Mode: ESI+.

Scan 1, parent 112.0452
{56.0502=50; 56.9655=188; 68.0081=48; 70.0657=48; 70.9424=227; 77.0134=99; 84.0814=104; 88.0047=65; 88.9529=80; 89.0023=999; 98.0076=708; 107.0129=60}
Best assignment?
Formula: undetermined. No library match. RT 0.8 min.

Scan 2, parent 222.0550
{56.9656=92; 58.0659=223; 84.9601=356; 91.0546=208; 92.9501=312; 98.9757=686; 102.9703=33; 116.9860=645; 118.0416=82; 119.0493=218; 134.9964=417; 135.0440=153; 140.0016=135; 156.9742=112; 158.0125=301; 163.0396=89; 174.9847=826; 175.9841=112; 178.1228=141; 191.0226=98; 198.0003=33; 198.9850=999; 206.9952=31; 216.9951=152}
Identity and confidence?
Fragments with one fitting formula: 58.0659 C3H8N+. Formula: undetermined. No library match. RT 0.8 min.

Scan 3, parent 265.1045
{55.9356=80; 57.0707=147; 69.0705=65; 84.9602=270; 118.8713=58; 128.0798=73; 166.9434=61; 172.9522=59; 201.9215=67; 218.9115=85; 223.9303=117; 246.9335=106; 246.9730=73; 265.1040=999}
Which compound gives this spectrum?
Fragments with one fitting formula: 69.0705 C5H9+, 57.0707 C4H9+. Formula: undetermined. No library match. RT 1.8 min.

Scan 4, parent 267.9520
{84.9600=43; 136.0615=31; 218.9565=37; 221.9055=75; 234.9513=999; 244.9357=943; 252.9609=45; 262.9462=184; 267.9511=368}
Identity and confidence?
Likely inorganic or metal-containing ion. Estimated probability 0.80. RT 2.0 min.

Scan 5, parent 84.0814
{56.0502=553 (C3H6N+ (loss of C2H4)); 57.0706=35 (C4H9+ (loss of HCN)); 84.0812=999 (C5H10N+ (precursor))}
Identity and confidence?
Ion formula probably C5H10N+. A better scan would help confirm this. Estimated probability 0.89. RT 3.8 min.
Possible structures for C5H9N [M+H]+ (probability): Pentanenitrile, CCCCC#N 0.25 | 2-methyl-3-methylideneazetidine, C=C1CNC1C 0.03 | not listed 0.72

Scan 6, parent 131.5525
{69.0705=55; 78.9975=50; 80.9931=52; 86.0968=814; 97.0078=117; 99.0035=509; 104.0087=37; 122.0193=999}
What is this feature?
Formula: undetermined. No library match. RT 4.4 min.

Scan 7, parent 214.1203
{55.0550=33 (C4H7+); 56.9655=128; 57.0706=31 (C4H9+); 67.0549=65 (C5H7+); 69.0706=65 (C5H9+); 81.0703=115 (C6H9+); 84.9602=136; 85.0650=31 (C5H9O+); 88.0758=31 (C4H10NO+); 89.8596=25; 95.0859=244 (C7H11+); 109.1013=141 (C8H13+); 131.9295=36; 149.9407=60; 154.1230=53 (C9H16NO+ (loss of C3HNa)); 161.1317=31; 172.9783=29; 173.0105=26; 179.1447=32; 208.9786=42; 214.1206=999 (C12H17NNaO+ (precursor))}
Identity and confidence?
[M+Na]+ of C12H17NO, probably DEET, CCN(CC)C(=O)c1cccc(C)c1. Likely class: Benzene and substituted derivatives. Another ion of the same compound would help confirm this. Estimated probability 0.83. RT 4.6 min.

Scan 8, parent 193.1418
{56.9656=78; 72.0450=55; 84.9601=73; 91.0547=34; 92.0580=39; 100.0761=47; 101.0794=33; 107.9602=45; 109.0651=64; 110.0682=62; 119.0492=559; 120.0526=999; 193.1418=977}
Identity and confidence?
The ion is C12H18NO+. What was isolated is the M+1 isotope of that ion. RT 4.7 min.

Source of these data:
Acquired on: Q Exactive Plus
Study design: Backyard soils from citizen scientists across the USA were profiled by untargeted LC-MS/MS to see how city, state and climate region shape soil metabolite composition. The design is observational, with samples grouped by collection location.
State: OK
Method: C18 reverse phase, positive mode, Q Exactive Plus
Material: backyard soil
Extract: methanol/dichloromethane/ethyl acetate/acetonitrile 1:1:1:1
Setting: city: Newalla
Study: Universtiy of Oklahoma USA soils 2019
